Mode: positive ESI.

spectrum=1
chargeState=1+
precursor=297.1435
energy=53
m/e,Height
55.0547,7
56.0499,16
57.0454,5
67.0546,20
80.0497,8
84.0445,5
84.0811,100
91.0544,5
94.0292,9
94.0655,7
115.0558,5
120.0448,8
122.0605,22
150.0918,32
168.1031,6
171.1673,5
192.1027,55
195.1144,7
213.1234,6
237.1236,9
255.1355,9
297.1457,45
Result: C14H21N2O5+; most likely C14H20N2O5 as [M+H]+. No structure assigned. This scan alone may not settle the call. Confidence 0.88. Retention time: 1.5 min.
Peak assignments: 55.0547: C4H7+; 56.0499: C3H6N+; 57.0454: C2H5N2+; 67.0546: C5H7+; 80.0497: C5H6N+; 84.0445: C4H6NO+; 84.0811: C5H10N+; 91.0544: C7H7+; 94.0292: C5H4NO+; 94.0655: C6H8N+; 120.0448: C7H6NO+ (C7H15NO4 lost); 122.0605: C7H8NO+ (C7H13NO4 lost); 150.0918: C9H12NO+ (C5H9NO4 lost); 168.1031: C9H14NO2+ (C5H7NO3 lost); 192.1027: C11H14NO2+ (C3H7NO3 lost); 195.1144: C10H15N2O2+ (C4H6O3 lost); 213.1234: C10H17N2O3+ (C4H4O2 lost); 237.1236: C12H17N2O3+ (C2H4O2 lost); 255.1355: C12H19N2O4+ (C2H2O lost); 297.1457: precursor

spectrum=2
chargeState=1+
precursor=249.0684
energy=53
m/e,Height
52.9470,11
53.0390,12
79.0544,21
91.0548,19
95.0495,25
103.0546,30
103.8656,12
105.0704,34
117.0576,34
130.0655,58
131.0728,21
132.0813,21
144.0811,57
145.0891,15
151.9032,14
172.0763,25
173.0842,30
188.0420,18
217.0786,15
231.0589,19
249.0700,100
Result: C12H13N2O2S+; most likely C12H12N2O2S as [M+H]+. No structure assigned. This scan alone may not settle the call. Confidence 0.92. Retention time: 1.5 min.
Peak assignments: 53.0390: C4H5+ (C8H8N2O2S lost); 79.0544: C6H7+ (C6H6N2O2S lost); 91.0548: C7H7+ (C5H6N2O2S lost); 95.0495: C6H7O+ (C6H6N2OS lost); 103.0546: C8H7+ (C4H6N2O2S lost); 105.0704: C8H9+ (C4H4N2O2S lost); 117.0576: C8H7N+•; 130.0655: C9H8N+ (C3H5NO2S lost); 131.0728: C9H9N+•; 132.0813: C9H10N+ (C3H3NO2S lost); 144.0811: C10H10N+ (C2H3NO2S lost); 145.0891: C10H11N+•; 172.0763: C11H10NO+ (CH3NOS lost); 173.0842: C11H11NO+•; 231.0589: C12H11N2OS+ (H2O lost); 249.0700: precursor

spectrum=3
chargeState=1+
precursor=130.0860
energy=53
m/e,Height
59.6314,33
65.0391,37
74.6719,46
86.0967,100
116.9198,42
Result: Ion formula C6H12NO2+; adduct and structure open. Confidence 0.99. Retention time: 1.3 min.
Peak assignments: 65.0391: C5H5+ (CH7NO2 lost); 86.0967: C5H12N+ (CO2 lost)

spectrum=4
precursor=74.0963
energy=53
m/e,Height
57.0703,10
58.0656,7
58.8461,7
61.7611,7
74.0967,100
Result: C4H12N+; most likely C4H11N as [M+H]+. No structure assigned. Likely class: Organonitrogen compounds. Confidence 0.93. Retention time: 1.3 min.
Peak assignments: 57.0703: C4H9+ (NH3 lost); 58.0656: C3H8N+ (CH4 lost); 74.0967: precursor
Chance of each structure for C4H11N [M+H]+: 0.18 N-Butylamine, CCCCN; 0.17 Diethylamine, CCNCC; 0.14 Sec-Butylamine, CCC(C)N; 0.03 Isobutylamine, CC(C)CN; 0.03 N,N-Dimethylethylamine, CCN(C)C; 0.45 other

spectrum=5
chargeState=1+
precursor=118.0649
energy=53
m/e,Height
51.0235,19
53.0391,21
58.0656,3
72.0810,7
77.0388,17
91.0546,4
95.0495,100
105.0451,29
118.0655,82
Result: Ion formula C8H8N+; adduct and structure open. Possibly formed in the source. Retention time: 1.6 min.

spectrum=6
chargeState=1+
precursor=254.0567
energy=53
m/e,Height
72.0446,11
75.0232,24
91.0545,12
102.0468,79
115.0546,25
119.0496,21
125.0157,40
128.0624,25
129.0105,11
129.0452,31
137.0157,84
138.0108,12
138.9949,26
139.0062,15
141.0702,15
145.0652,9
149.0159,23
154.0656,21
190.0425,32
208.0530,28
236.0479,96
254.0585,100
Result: Ion formula probably C12H13ClNO3+. Confidence 0.50. Retention time: 1.4 min.
Peak assignments: 72.0446: C3H6NO+ (C9H7ClO2 lost); 91.0545: C7H7+ (C5H6ClNO3 lost); 102.0468: C8H6+•; 115.0546: C9H7+ (C3H6ClNO3 lost); 119.0496: C8H7O+ (C4H6ClNO2 lost); 125.0157: C7H6Cl+ (C5H7NO3 lost); 128.0624: C10H8+•; 129.0105: C6H6ClO+ (C6H7NO2 lost); 137.0157: C8H6Cl+ (C4H7NO3 lost); 138.0108: C7H5ClN+ (C5H8O3 lost); 138.9949: C7H4ClO+ (C5H9NO2 lost); 141.0702: C11H9+ (CH4ClNO3 lost); 145.0652: C10H9O+ (C2H4ClNO2 lost); 149.0159: C9H6Cl+ (C3H7NO3 lost); 154.0656: C11H8N+ (CH5ClO3 lost); 190.0425: C11H9ClN+ (CH2O2 + H2O lost); 208.0530: C11H11ClNO+ (CH2O2 lost); 236.0479: C12H11ClNO2+ (H2O lost); 254.0585: precursor

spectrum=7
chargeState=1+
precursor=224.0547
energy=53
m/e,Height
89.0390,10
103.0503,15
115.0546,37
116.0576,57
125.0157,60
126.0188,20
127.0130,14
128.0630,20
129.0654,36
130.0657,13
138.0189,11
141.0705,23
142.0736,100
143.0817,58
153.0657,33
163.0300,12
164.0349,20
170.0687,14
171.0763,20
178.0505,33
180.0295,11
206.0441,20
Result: Ion formula C12H12ClO2+; adduct and structure open. The selected precursor is its M+1 isotope peak. Retention time: 1.4 min.

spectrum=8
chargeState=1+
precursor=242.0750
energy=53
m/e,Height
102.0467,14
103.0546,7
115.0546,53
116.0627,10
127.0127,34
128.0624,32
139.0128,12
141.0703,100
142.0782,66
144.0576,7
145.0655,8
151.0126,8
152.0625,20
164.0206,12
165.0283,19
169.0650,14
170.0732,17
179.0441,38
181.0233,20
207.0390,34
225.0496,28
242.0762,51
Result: [M+H]+ of C12H14ClNO2; best candidate, uncertain: Hydroxynorketamine, NC1(c2ccccc2Cl)CCCC(O)C1=O. Likely class: Benzene and substituted derivatives. The selected precursor is its M+2 isotope peak. Confidence 0.57. Retention time: 1.5 min.

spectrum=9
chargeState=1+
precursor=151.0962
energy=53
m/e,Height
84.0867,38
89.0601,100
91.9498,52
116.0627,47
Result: C6H15O4+; most likely C6H14O4 as [M+H]+. No structure assigned. Retention time: 1.5 min.

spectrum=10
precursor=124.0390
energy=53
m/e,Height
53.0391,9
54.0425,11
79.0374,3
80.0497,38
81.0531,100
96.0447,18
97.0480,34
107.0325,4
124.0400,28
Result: Ion formula C6H6NO2+; adduct and structure open. Retention time: 1.6 min.

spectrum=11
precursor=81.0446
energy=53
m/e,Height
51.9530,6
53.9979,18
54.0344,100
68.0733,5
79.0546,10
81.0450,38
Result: C4H5N2+; most likely C4H4N2 as [M+H]+. No structure assigned. This scan alone may not settle the call. Confidence 0.77. Retention time: 1.5 min.
Peak assignments: 54.0344: C3H4N+ (HCN lost); 81.0450: precursor
Chance of each structure for C4H4N2 [M+H]+: 0.30 Pyrimidine, c1cncnc1; 0.23 Pyrazine, c1cnccn1; 0.12 Pyridazine, c1ccnnc1; 0.35 other

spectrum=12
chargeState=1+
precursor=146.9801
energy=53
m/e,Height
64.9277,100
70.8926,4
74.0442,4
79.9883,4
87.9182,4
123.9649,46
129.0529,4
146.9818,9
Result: Reads as inorganic or metal-containing ion. This scan alone may not settle the call. Confidence 0.78. Retention time: 1.3 min.

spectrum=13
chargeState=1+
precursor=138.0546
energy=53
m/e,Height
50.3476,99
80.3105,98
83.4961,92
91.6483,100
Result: Ion formula C7H8NO2+; adduct and structure open. This scan alone may not settle the call. Much of the strong signal is not assigned to this ion. The spectrum may be mixed. Retention time: 1.4 min.

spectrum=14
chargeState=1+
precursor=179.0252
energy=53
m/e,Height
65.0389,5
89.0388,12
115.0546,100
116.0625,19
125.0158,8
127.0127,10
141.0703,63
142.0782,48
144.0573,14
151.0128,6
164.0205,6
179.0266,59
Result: Ion formula probably C10H8ClO+. The call may need more than this one scan. Confidence 0.78. Retention time: 1.4 min.
Peak assignments: 65.0389: C5H5+ (C5H3ClO lost); 89.0388: C7H5+ (C3H3ClO lost); 115.0546: C9H7+ (CHClO lost); 116.0625: C9H8+•; 125.0158: C7H6Cl+ (C3H2O lost); 144.0573: C10H8O+•; 179.0266: precursor

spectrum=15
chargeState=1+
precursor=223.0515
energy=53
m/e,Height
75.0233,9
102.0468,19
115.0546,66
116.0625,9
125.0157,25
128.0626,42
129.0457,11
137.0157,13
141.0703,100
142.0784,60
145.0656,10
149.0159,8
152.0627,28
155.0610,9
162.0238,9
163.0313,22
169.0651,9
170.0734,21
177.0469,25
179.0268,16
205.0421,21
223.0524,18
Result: C12H12ClO2+; most likely C12H11ClO2 as [M+H]+. No structure assigned. Confidence 0.83. Retention time: 1.5 min.
Peak assignments: 102.0468: C8H6+•; 115.0546: C9H7+ (C3H5ClO2 lost); 125.0157: C7H6Cl+ (C5H6O2 lost); 128.0626: C10H8+•; 137.0157: C8H6Cl+ (C4H6O2 lost); 141.0703: C11H9+ (CH3ClO2 lost); 142.0784: C11H10+•; 145.0656: C10H9O+ (C2H3ClO lost); 149.0159: C9H6Cl+ (C3H6O2 lost); 152.0627: C12H8+•; 163.0313: C10H8Cl+ (C2H4O2 lost); 169.0651: C12H9O+ (H3ClO lost); 170.0734: C12H10O+•; 177.0469: C11H10Cl+ (CH2O2 lost); 179.0268: C10H8ClO+ (C2H4O lost); 205.0421: C12H10ClO+ (H2O lost); 223.0524: precursor

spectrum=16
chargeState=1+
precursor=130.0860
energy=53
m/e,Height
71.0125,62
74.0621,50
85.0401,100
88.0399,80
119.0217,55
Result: Ion formula C6H12NO2+; adduct and structure open. Retention time: 1.3 min.

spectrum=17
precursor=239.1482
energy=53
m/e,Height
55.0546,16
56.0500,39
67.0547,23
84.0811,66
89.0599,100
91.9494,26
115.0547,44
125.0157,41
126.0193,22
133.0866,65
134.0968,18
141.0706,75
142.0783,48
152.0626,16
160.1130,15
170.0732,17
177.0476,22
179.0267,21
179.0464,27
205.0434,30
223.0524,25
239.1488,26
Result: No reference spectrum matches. No confident formula. Retention time: 1.5 min.

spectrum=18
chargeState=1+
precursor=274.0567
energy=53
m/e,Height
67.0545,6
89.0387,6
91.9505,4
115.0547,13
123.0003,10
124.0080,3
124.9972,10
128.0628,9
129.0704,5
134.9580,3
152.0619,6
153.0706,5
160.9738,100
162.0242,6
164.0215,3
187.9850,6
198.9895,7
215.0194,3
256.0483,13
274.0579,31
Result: Ion formula probably C13H16Cl2NO+. The selected precursor is its M+2 isotope peak. Retention time: 1.3 min.

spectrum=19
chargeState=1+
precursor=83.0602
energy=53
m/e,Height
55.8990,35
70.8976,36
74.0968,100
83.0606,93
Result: Ion formula probably C4H7N2+. Much of the strong signal is not assigned to this ion. Retention time: 1.5 min.

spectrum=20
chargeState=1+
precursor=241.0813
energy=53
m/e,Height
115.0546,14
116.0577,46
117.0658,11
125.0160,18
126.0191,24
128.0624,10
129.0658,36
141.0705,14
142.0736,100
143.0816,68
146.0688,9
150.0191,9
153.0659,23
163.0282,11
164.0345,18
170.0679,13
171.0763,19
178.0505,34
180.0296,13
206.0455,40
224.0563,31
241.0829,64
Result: Ion formula C12H15ClNO2+; adduct and structure open. The selected precursor is its M+1 isotope peak. Retention time: 1.5 min.

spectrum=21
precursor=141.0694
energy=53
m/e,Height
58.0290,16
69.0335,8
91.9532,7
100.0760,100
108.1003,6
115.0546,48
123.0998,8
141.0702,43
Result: Ion formula C11H9+; adduct and structure open. Possibly formed in the source. Much of the strong signal is not assigned to this ion. Retention time: 1.4 min.

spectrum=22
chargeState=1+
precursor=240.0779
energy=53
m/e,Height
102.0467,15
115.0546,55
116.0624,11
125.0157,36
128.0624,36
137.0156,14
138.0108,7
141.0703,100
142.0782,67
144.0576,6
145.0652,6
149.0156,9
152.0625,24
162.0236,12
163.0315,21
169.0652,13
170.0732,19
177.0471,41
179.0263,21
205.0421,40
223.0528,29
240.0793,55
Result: [M+H]+ of C12H14ClNO2; best candidate, uncertain: Hydroxynorketamine, NC1(c2ccccc2Cl)CCCC(O)C1=O. Confidence 0.64. Retention time: 1.4 min.
Peak assignments: 102.0467: C8H6+•; 115.0546: C9H7+ (C3H8ClNO2 lost); 116.0624: C9H8+•; 125.0157: C7H6Cl+ (C5H9NO2 lost); 128.0624: C10H8+•; 137.0156: C8H6Cl+ (C4H9NO2 lost); 138.0108: C7H5ClN+ (C5H10O2 lost); 141.0703: C11H9+ (CH6ClNO2 lost); 142.0782: C11H10+•; 144.0576: C7H11ClN+ (C5H4O2 lost); 145.0652: C10H9O+ (C2H6ClNO lost); 149.0156: C9H6Cl+ (C3H9NO2 lost); 152.0625: C12H8+•; 162.0236: C10H7Cl+•; 163.0315: C10H8Cl+ (C2H7NO2 lost); 169.0652: C9H12ClN+•; 170.0732: C9H13ClN+ (C3H2O2 lost); 177.0471: C11H10Cl+ (CH5NO2 lost); 179.0263: C10H8ClO+ (C2H7NO lost); 205.0421: C12H10ClO+ (H2O + NH3 lost); 223.0528: C12H12ClO2+ (NH3 lost); 240.0793: precursor
Chance of each structure for C12H14ClNO2 [M+H]+: 0.64 Hydroxynorketamine, NC1(c2ccccc2Cl)CCCC(O)C1=O; 0.07 2-amino-2-(2-chlorophenyl)-5-hydroxycyclohexan-1-one, NC1(c2ccccc2Cl)CCC(O)CC1=O; 0.29 other

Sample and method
Sample origin: Rattus norvegicus
MS platform: Thermo Q Exactive Orbitrap
Treatment: vehicle (saline)
Health: control (group housed)
Material: serum
Time: 3 weeks treatment
Sample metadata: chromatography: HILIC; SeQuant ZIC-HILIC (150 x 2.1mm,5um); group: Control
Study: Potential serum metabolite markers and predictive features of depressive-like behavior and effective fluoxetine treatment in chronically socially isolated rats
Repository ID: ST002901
